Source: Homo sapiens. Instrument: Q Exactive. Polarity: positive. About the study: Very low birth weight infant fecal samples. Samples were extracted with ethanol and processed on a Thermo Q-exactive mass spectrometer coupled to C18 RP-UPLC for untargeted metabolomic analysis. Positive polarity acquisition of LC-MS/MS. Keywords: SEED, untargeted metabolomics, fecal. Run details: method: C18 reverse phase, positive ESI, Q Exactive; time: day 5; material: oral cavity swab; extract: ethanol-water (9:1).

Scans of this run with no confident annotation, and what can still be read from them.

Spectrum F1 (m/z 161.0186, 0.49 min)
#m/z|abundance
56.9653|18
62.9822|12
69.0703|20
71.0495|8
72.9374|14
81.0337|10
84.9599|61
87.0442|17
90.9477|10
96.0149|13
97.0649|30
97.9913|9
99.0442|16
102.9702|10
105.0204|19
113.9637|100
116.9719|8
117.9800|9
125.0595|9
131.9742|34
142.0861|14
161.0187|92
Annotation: Not annotated.

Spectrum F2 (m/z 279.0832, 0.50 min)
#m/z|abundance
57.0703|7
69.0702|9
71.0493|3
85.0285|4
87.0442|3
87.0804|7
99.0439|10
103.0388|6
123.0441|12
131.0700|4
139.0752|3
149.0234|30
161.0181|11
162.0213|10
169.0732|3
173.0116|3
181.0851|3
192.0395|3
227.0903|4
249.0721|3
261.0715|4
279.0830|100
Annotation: Losses from the precursor: H2O to 261.0715, CH2O to 249.0721. Best ion formula, uncertain: C12H16NaO6+. A better scan would help confirm this.
Possible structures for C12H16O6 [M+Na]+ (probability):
  phenylglucoside, OCC1OC(Oc2ccccc2)C(O)C(O)C1O, p=0.18
  2-(hydroxymethyl)-5-(4-methoxyphenoxy)oxolane-3,4-diol, COc1ccc(OC2OC(CO)C(O)C2O)cc1, p=0.04
  2-(hydroxymethyl)-5-(2-methoxyphenoxy)oxolane-3,4-diol, COc1ccccc1OC1OC(CO)C(O)C1O, p=0.03
  none of these, p=0.75

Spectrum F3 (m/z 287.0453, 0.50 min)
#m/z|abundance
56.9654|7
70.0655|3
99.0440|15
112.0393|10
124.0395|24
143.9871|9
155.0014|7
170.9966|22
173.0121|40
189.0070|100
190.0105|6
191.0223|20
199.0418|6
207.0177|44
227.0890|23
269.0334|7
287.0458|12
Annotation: Low-mass fragments fit 112.0393 C5H6NO2+. Ranked ion formulas (unconfirmed): C9H11N4O5S+, score 0.09.

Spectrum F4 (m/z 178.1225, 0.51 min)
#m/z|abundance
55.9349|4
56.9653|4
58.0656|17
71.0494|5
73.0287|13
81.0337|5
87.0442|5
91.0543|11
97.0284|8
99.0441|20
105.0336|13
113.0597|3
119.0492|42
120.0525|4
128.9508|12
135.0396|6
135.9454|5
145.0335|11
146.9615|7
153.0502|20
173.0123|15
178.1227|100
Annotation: Losses from the precursor: C3H9N to 119.0492. Peaks explained: 119.0492 C8H7O+, 105.0336 C7H5O+, 91.0543 C7H7+, 81.0337 C5H5O+, 71.0494 C4H7O+, 58.0656 C3H8N+. Likely trimethyl(phenacyl)azanium, C[N+](C)(C)CC(=O)c1ccccc1 (C11H16NO, [M]+).

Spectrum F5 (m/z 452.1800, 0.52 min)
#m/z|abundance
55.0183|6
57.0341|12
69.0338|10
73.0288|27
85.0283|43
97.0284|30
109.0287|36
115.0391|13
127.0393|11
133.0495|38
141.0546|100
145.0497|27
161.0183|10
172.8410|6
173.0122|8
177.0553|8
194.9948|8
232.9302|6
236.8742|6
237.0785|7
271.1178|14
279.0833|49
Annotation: Assigned ions: 141.0546 C7H9O3+, 133.0495 C5H9O4+, 109.0287 C6H5O2+, 97.0284 C5H5O2+, 85.0283 C4H5O2+, 73.0288 C3H5O2+. C18H30NO12+; most likely C18H26O12 as [M+NH4]+. No structure assigned.

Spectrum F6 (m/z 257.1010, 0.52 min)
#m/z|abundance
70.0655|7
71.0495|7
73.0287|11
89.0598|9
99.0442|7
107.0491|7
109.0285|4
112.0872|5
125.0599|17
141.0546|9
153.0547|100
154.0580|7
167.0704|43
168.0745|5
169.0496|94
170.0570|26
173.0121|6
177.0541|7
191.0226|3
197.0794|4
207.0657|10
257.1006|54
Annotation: Losses from the precursor: C5H8O4 to 125.0599. Assigned ions: 169.0496 C8H9O4+, 167.0704 C9H11O3+, 153.0547 C8H9O3+. Best ion formula, uncertain: C12H17O6+.

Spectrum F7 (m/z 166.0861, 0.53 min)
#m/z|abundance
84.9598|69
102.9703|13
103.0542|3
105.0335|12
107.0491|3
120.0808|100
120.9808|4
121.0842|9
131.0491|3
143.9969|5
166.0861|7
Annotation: Losses from the precursor: CH2O2 to 120.0808. Main product ions: 120.0808 C8H10N+, 105.0335 C7H5O+. Likely Phenylalanine, NC(Cc1ccccc1)C(=O)O (C9H11NO2, [M+H]+).
Possible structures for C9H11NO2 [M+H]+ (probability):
  Phenylalanine, NC(Cc1ccccc1)C(=O)O, p=0.83
  none of these, p=0.17

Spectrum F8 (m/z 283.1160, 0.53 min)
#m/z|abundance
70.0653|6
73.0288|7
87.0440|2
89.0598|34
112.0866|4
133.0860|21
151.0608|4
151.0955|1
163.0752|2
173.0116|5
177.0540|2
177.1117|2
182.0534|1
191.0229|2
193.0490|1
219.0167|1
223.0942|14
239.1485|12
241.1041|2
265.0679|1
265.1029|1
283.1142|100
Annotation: Losses from the precursor: C2H4O2 to 223.0942. Low-mass fragments fit 112.0866 C5H10N3+, 89.0598 C4H9O2+, 87.0440 C4H7O2+, 73.0288 C3H5O2+, 70.0653 C4H8N+. Possible markers: 89.0598 (polyethylene glycol unit), 70.0653 (proline immonium). Ranked ion formulas (unconfirmed): C10H15N6O4+, score 0.32.

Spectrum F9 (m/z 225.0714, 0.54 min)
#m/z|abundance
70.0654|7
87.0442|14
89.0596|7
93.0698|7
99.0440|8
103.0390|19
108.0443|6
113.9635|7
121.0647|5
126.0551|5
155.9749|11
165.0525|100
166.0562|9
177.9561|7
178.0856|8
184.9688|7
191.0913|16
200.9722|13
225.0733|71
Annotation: Fragment formulas: 165.0525 C7H10NaO3+, 103.0390 C4H7O3+, 99.0440 C5H7O2+, 93.0698 C7H9+, 89.0596 C4H9O2+, 87.0442 C4H7O2+. Best ion formula, uncertain: C9H14NaO5+.

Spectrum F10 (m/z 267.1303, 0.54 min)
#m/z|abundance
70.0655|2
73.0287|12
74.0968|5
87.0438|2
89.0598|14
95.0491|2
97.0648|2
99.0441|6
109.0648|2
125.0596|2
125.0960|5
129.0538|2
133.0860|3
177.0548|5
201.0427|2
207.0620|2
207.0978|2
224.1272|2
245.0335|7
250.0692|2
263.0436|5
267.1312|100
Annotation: Low-mass fragments fit 89.0598 C4H9O2+, 87.0438 C4H7O2+, 74.0968 C4H12N+, 73.0287 C3H5O2+, 70.0655 C4H8N+. Possible markers: 89.0598 (polyethylene glycol unit), 70.0655 (proline immonium).

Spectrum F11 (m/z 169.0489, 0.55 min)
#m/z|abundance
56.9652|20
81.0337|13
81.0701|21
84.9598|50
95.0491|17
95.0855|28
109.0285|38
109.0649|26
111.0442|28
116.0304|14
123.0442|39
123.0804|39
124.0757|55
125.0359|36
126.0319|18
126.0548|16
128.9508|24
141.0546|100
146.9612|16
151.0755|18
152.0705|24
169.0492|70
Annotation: Losses from the precursor: CO to 141.0546, CH2O2 to 123.0442, C2H4O2 to 109.0285, C2H2O3 to 95.0491. Low-mass fragments fit 81.0701 C6H9+.

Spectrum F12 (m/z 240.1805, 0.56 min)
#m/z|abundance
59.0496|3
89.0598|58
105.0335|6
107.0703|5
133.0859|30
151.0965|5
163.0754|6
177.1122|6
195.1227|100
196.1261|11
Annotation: Losses from the precursor: C2H7N to 195.1227. Peaks explained: 195.1227 C8H19O5+, 177.1122 C8H17O4+, 151.0965 C6H15O4+, 107.0703 C4H11O3+, 89.0598 C4H9O2+. Likely 3,6,9,12-Tetraoxatetradecan-1-ol, CCOCCOCCOCCOCCO (C10H22O5, [M+NH4]+).
Possible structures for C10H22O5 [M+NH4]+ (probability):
  3,6,9,12-Tetraoxatetradecan-1-ol, CCOCCOCCOCCOCCO, p=0.73
  none of these, p=0.27

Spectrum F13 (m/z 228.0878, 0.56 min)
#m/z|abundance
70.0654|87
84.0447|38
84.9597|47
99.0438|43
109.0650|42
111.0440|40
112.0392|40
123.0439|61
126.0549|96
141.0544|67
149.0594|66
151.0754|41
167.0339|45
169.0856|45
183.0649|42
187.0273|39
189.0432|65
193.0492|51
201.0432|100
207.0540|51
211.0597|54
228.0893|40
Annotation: Best ion formula, uncertain: C10H14NO5+. A better scan would help confirm this.

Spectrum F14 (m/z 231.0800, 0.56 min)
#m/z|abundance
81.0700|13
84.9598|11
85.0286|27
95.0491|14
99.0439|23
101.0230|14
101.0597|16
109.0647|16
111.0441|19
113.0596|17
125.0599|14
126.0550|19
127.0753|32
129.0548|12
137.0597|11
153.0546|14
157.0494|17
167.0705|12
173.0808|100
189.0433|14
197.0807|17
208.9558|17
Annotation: Low-mass fragments fit 101.0230 C4H5O3+, 85.0286 C4H5O2+, 81.0700 C6H9+.

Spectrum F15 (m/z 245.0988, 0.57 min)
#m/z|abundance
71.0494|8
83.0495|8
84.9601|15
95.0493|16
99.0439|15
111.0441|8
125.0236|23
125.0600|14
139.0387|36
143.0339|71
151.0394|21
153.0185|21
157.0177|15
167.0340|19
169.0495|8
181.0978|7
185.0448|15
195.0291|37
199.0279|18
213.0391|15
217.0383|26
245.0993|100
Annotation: Best ion formula, uncertain: C9H18NaO6+. A better scan would help confirm this.

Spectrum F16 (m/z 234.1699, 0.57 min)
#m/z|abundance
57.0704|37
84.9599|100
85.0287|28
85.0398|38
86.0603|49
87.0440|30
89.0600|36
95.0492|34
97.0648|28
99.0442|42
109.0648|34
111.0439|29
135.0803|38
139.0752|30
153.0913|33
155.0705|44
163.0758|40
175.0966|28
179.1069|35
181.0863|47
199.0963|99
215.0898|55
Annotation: Losses from the precursor: C3H9N to 175.0966. Main product ions: 135.0803 C9H11O+, 99.0442 C5H7O2+. Best ion formula, uncertain: C11H24NO4+.

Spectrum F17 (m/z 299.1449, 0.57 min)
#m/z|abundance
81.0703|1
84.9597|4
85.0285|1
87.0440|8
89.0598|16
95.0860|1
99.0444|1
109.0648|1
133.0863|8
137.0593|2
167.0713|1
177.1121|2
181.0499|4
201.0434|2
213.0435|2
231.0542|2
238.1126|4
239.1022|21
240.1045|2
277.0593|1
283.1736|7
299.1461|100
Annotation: Best ion formula, uncertain: C13H24NaO6+. A better scan would help confirm this.

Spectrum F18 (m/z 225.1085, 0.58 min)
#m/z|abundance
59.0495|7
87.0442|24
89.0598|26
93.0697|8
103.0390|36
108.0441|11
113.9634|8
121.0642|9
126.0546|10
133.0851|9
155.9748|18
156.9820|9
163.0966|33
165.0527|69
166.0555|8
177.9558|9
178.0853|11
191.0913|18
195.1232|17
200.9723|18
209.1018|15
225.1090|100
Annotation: Peaks explained: 165.0527 C7H10NaO3+, 163.0966 C7H15O4+, 121.0642 C8H9O+, 103.0390 C4H7O3+, 89.0598 C4H9O2+, 87.0442 C4H7O2+. C10H18NaO4+; most likely C10H18O4 as [M+Na]+. No structure assigned.

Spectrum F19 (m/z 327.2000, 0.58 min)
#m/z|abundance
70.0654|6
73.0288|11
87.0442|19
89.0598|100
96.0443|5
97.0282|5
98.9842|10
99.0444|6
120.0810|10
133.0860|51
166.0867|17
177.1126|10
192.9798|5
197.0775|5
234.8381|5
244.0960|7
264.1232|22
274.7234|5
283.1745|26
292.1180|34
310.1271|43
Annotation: Low-mass fragments fit 120.0810 C8H10N+, 89.0598 C4H9O2+, 87.0442 C4H7O2+, 73.0288 C3H5O2+, 70.0654 C4H8N+. Possible markers: 89.0598 (polyethylene glycol unit).

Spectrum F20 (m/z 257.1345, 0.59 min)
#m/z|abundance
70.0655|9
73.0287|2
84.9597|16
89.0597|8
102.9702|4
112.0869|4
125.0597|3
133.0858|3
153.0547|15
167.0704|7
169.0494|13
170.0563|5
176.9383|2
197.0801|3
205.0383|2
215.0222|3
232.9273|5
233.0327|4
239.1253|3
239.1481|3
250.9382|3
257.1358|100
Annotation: Losses from the precursor: H2O to 239.1253. Low-mass fragments fit 89.0597 C4H9O2+, 73.0287 C3H5O2+. Possible markers: 89.0597 (polyethylene glycol unit).

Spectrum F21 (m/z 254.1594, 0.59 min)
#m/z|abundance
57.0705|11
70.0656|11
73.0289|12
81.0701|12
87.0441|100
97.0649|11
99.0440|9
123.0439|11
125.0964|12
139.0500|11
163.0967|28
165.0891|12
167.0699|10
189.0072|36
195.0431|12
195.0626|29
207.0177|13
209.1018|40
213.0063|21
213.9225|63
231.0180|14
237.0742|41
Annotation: Losses from the precursor: C2H7N to 209.1018, C3H9NO2 to 163.0967. Fragments: 209.1018 C8H17O6+, 163.0967 C7H15O4+, 125.0964 C8H13O+, 87.0441 C4H7O2+, 81.0701 C6H9+, 73.0289 C3H5O2+. C10H24NO6+; most likely C10H20O6 as [M+NH4]+. No structure assigned.

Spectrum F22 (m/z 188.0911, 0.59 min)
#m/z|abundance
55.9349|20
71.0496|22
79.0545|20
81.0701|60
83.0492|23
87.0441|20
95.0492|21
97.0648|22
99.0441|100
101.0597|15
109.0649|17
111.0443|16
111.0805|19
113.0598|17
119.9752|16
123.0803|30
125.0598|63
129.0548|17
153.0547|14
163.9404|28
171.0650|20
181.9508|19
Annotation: Losses from the precursor: NH3 to 171.0650, H2O + NH3 to 153.0547, C2H5NO2 to 113.0598. Peaks explained: 125.0598 C7H9O2+, 99.0441 C5H7O2+. Tentatively 2-(4-oxopentanoylamino)propanoic acid, CC(=O)CCC(=O)NC(C)C(=O)O (C8H13NO4, [M+H]+).
Possible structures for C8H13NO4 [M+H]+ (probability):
  2-(4-oxopentanoylamino)propanoic acid, CC(=O)CCC(=O)NC(C)C(=O)O, p=0.60
  none of these, p=0.40
